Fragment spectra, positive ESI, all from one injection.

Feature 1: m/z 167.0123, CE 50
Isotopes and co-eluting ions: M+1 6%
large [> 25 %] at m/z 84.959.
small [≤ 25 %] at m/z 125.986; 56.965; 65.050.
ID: Reads as inorganic or metal-containing ion. Elutes at 14.5 min.

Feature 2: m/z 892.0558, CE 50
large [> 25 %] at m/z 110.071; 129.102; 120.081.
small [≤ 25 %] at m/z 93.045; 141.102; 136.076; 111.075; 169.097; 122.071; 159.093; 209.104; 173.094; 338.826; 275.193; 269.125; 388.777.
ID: Small ions: 169.097 C8H13N2O2+, 141.102 C7H13N2O+, 136.076 C8H10NO+, 129.102 C6H13N2O+, 122.071 C6H8N3+, 120.081 C8H10N+, 110.071 C5H8N3+, 93.045 C5H5N2+. Commonly read as 120.081 (phenylalanine immonium), 110.071 (histidine immonium), though other structures fit. No confident formula. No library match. The spectrum may be mixed. Elutes at 14.5 min.

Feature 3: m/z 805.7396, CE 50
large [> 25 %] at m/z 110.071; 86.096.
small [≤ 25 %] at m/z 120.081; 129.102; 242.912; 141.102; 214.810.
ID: Small ions: 141.102 C7H13N2O+, 129.102 C6H13N2O+, 120.081 C8H10N+, 110.071 C5H8N3+, 86.096 C5H12N+. Commonly read as 120.081 (phenylalanine immonium), 110.071 (histidine immonium), 86.096 (leucine or isoleucine immonium), though other structures fit. No confident formula. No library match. The spectrum may be mixed. Elutes at 14.5 min.

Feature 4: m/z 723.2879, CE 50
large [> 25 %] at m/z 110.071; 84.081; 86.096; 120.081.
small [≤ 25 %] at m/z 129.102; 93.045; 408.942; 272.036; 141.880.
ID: Small ions: 129.102 C6H13N2O+, 120.081 C8H10N+, 110.071 C5H8N3+, 93.045 C5H5N2+, 86.096 C5H12N+, 84.081 C5H10N+. Commonly read as 120.081 (phenylalanine immonium), 110.071 (histidine immonium), 86.096 (leucine or isoleucine immonium), though other structures fit. No confident formula. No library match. Elutes at 14.5 min.

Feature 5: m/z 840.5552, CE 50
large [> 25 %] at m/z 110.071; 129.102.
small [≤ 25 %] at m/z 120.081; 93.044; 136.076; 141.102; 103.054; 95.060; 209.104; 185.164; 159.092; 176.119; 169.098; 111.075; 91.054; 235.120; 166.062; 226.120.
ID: Small ions: 141.102 C7H13N2O+, 136.076 C8H10NO+, 129.102 C6H13N2O+, 120.081 C8H10N+, 110.071 C5H8N3+, 103.054 C8H7+, 95.060 C5H7N2+, 93.044 C5H5N2+. Commonly read as 120.081 (phenylalanine immonium), 110.071 (histidine immonium), though other structures fit. No confident formula. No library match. The spectrum may be mixed. Elutes at 14.5 min.

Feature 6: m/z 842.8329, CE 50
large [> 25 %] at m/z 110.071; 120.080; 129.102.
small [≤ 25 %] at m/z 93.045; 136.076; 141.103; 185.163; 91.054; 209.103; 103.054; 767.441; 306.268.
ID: Small ions: 136.076 C8H10NO+, 129.102 C6H13N2O+, 120.080 C8H10N+, 110.071 C5H8N3+, 93.045 C5H5N2+, 91.054 C7H7+. Commonly read as 120.080 (phenylalanine immonium), 110.071 (histidine immonium), though other structures fit. No confident formula. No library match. The spectrum may be mixed. Elutes at 14.5 min.

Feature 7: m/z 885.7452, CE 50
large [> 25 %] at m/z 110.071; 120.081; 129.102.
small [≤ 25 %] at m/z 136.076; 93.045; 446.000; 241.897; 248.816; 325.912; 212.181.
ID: Small ions: 136.076 C8H10NO+, 129.102 C6H13N2O+, 120.081 C8H10N+, 110.071 C5H8N3+, 93.045 C5H5N2+. Commonly read as 136.076 (tyrosine immonium), 120.081 (phenylalanine immonium), 110.071 (histidine immonium), though other structures fit. No confident formula. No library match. Elutes at 14.5 min.

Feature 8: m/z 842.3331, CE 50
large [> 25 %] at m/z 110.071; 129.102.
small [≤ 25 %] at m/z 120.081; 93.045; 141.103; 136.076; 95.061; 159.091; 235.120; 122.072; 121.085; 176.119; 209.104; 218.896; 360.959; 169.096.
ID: Small ions: 141.103 C7H13N2O+, 136.076 C8H10NO+, 129.102 C6H13N2O+, 120.081 C8H10N+, 110.071 C5H8N3+, 93.045 C5H5N2+. Commonly read as 120.081 (phenylalanine immonium), 110.071 (histidine immonium), though other structures fit. No confident formula. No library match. The spectrum may be mixed. Elutes at 14.5 min.

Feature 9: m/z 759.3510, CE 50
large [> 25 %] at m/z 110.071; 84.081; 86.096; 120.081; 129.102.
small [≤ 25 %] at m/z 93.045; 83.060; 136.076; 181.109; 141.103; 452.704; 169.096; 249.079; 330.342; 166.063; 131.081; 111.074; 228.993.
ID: Small ions: 136.076 C8H10NO+, 131.081 C5H11N2O2+, 129.102 C6H13N2O+, 120.081 C8H10N+, 110.071 C5H8N3+, 93.045 C5H5N2+, 86.096 C5H12N+, 84.081 C5H10N+, 83.060 C4H7N2+. Commonly read as 120.081 (phenylalanine immonium), 110.071 (histidine immonium), 86.096 (leucine or isoleucine immonium), though other structures fit. No confident formula. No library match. The spectrum may be mixed. Elutes at 14.5 min.

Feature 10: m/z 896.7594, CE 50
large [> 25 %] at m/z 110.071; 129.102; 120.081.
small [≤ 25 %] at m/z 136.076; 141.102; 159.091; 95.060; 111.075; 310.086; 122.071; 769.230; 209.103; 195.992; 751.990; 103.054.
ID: Small ions: 159.091 C10H11N2+, 141.102 C7H13N2O+, 136.076 C8H10NO+, 129.102 C6H13N2O+, 120.081 C8H10N+, 110.071 C5H8N3+, 95.060 C5H7N2+. Commonly read as 120.081 (phenylalanine immonium), 110.071 (histidine immonium), though other structures fit. No confident formula. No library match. The spectrum may be mixed. Elutes at 14.5 min.

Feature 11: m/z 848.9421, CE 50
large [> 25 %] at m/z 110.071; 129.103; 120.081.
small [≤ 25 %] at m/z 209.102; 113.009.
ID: Small ions: 129.103 C6H13N2O+, 110.071 C5H8N3+. Commonly read as 110.071 (histidine immonium), though other structures fit. No confident formula. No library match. The spectrum may be mixed. Elutes at 14.5 min.

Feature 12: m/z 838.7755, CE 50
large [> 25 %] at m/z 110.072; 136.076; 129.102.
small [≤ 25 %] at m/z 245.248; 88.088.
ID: Small ions: 129.102 C6H13N2O+, 110.072 C5H8N3+. Commonly read as 110.072 (histidine immonium), though other structures fit. No confident formula. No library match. The spectrum may be mixed. Elutes at 14.5 min.

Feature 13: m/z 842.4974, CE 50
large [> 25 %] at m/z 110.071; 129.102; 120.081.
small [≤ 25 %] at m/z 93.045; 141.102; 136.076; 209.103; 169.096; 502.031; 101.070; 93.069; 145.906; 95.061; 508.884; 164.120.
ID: Small ions: 141.102 C7H13N2O+, 136.076 C8H10NO+, 129.102 C6H13N2O+, 120.081 C8H10N+, 110.071 C5H8N3+, 93.045 C5H5N2+. Commonly read as 120.081 (phenylalanine immonium), 110.071 (histidine immonium), though other structures fit. No confident formula. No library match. The spectrum may be mixed. Elutes at 14.5 min.

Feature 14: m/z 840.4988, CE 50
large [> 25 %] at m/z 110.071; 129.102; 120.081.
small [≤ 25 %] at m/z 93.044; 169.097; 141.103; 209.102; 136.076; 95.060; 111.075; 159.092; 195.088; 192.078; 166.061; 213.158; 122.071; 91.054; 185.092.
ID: Small ions: 169.097 C8H13N2O2+, 136.076 C8H10NO+, 129.102 C6H13N2O+, 120.081 C8H10N+, 110.071 C5H8N3+, 95.060 C5H7N2+, 93.044 C5H5N2+. Commonly read as 120.081 (phenylalanine immonium), 110.071 (histidine immonium), though other structures fit. No confident formula. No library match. The spectrum may be mixed. Elutes at 14.5 min.

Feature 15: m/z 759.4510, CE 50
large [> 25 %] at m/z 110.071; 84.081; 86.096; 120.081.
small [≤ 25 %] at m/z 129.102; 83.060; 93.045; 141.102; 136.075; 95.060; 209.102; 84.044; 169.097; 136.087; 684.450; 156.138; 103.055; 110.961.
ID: Small ions: 169.097 C8H13N2O2+, 141.102 C7H13N2O+, 136.087 C7H10N3+, 136.075 C8H10NO+, 129.102 C6H13N2O+, 120.081 C8H10N+, 110.071 C5H8N3+, 95.060 C5H7N2+, 86.096 C5H12N+, 84.081 C5H10N+, 84.044 C4H6NO+, 83.060 C4H7N2+. Commonly read as 120.081 (phenylalanine immonium), 110.071 (histidine immonium), 86.096 (leucine or isoleucine immonium), though other structures fit. No confident formula. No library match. The spectrum may be mixed. Elutes at 14.5 min.

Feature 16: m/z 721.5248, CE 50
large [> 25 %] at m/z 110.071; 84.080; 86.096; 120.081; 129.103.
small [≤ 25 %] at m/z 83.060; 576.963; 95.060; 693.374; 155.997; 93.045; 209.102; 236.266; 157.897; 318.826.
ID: Small ions: 129.103 C6H13N2O+, 120.081 C8H10N+, 110.071 C5H8N3+, 95.060 C5H7N2+, 86.096 C5H12N+, 84.080 C5H10N+. Commonly read as 120.081 (phenylalanine immonium), 110.071 (histidine immonium), 86.096 (leucine or isoleucine immonium), though other structures fit. No confident formula. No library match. The spectrum may be mixed. Elutes at 14.5 min.

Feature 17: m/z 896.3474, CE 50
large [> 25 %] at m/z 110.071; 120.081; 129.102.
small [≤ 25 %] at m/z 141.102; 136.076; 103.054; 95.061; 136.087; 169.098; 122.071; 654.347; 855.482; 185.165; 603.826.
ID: Small ions: 141.102 C7H13N2O+, 136.087 C7H10N3+, 136.076 C8H10NO+, 129.102 C6H13N2O+, 122.071 C6H8N3+, 120.081 C8H10N+, 110.071 C5H8N3+, 103.054 C8H7+, 95.061 C5H7N2+. Commonly read as 120.081 (phenylalanine immonium), 110.071 (histidine immonium), though other structures fit. No confident formula. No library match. Elutes at 14.5 min.

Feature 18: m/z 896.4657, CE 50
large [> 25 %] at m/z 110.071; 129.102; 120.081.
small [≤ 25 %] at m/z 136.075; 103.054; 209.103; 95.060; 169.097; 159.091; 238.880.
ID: Small ions: 169.097 C8H13N2O2+, 159.091 C10H11N2+, 136.075 C8H10NO+, 129.102 C6H13N2O+, 120.081 C8H10N+, 110.071 C5H8N3+, 103.054 C8H7+, 95.060 C5H7N2+. Commonly read as 120.081 (phenylalanine immonium), 110.071 (histidine immonium), though other structures fit. No confident formula. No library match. The spectrum may be mixed. Elutes at 14.5 min.

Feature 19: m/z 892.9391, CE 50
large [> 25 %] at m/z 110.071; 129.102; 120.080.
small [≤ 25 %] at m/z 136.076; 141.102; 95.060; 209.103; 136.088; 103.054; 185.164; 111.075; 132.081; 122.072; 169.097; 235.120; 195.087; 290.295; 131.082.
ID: Small ions: 141.102 C7H13N2O+, 136.076 C8H10NO+, 129.102 C6H13N2O+, 120.080 C8H10N+, 110.071 C5H8N3+, 95.060 C5H7N2+. Commonly read as 120.080 (phenylalanine immonium), 110.071 (histidine immonium), though other structures fit. No confident formula. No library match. The spectrum may be mixed. Elutes at 14.5 min.

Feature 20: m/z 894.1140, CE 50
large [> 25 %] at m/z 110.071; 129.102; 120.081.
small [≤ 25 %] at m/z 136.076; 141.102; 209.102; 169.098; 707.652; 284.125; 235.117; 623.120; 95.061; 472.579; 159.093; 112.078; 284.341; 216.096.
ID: Small ions: 141.102 C7H13N2O+, 136.076 C8H10NO+, 129.102 C6H13N2O+, 120.081 C8H10N+, 110.071 C5H8N3+. Commonly read as 120.081 (phenylalanine immonium), 110.071 (histidine immonium), though other structures fit. No confident formula. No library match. The spectrum may be mixed. Elutes at 14.5 min.

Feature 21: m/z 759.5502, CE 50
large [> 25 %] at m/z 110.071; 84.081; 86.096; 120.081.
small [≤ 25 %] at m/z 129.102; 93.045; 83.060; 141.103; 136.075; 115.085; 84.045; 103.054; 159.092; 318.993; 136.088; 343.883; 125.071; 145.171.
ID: Small ions: 136.075 C8H10NO+, 129.102 C6H13N2O+, 125.071 C6H9N2O+, 120.081 C8H10N+, 110.071 C5H8N3+, 103.054 C8H7+, 93.045 C5H5N2+, 86.096 C5H12N+, 84.081 C5H10N+, 83.060 C4H7N2+. Commonly read as 120.081 (phenylalanine immonium), 110.071 (histidine immonium), 86.096 (leucine or isoleucine immonium), though other structures fit. No confident formula. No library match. The spectrum may be mixed. Elutes at 14.5 min.

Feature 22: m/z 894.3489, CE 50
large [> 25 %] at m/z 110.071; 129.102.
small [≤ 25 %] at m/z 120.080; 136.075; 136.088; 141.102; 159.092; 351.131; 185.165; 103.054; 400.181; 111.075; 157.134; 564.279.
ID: Small ions: 159.092 C10H11N2+, 141.102 C7H13N2O+, 136.075 C8H10NO+, 129.102 C6H13N2O+, 120.080 C8H10N+, 110.071 C5H8N3+. Commonly read as 120.080 (phenylalanine immonium), 110.071 (histidine immonium), though other structures fit. No confident formula. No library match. The spectrum may be mixed. Elutes at 14.5 min.

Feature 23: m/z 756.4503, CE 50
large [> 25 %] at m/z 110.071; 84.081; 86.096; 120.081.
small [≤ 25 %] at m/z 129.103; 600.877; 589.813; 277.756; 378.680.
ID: Small ions: 120.081 C8H10N+, 110.071 C5H8N3+, 86.096 C5H12N+, 84.081 C5H10N+. Commonly read as 120.081 (phenylalanine immonium), 110.071 (histidine immonium), 86.096 (leucine or isoleucine immonium), though other structures fit. No confident formula. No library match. The spectrum may be mixed. Elutes at 14.5 min.

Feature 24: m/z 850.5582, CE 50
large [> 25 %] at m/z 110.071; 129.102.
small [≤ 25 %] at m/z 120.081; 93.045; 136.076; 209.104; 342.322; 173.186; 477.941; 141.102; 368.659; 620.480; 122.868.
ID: Small ions: 141.102 C7H13N2O+, 136.076 C8H10NO+, 129.102 C6H13N2O+, 120.081 C8H10N+, 110.071 C5H8N3+, 93.045 C5H5N2+. Commonly read as 120.081 (phenylalanine immonium), 110.071 (histidine immonium), though other structures fit. No confident formula. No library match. The spectrum may be mixed. Elutes at 14.5 min.

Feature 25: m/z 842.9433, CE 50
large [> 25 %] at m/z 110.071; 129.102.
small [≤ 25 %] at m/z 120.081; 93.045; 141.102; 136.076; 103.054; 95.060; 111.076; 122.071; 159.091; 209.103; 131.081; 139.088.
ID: Small ions: 141.102 C7H13N2O+, 136.076 C8H10NO+, 129.102 C6H13N2O+, 120.081 C8H10N+, 110.071 C5H8N3+, 103.054 C8H7+, 95.060 C5H7N2+, 93.045 C5H5N2+. Commonly read as 120.081 (phenylalanine immonium), 110.071 (histidine immonium), though other structures fit. No confident formula. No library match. Elutes at 14.5 min.

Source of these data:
Organism or sample type: Homo sapiens (uninfected)
MS platform: Thermo Orbitrap Exploris 240
This injection: health: uninfected; material: red blood cells; time: 12 h; treatment: vehicle (DMSO); chromatography: HILIC; Atlantis Premier BEH Z-HILIC (100 x 2.1mm, 1.7um)
Data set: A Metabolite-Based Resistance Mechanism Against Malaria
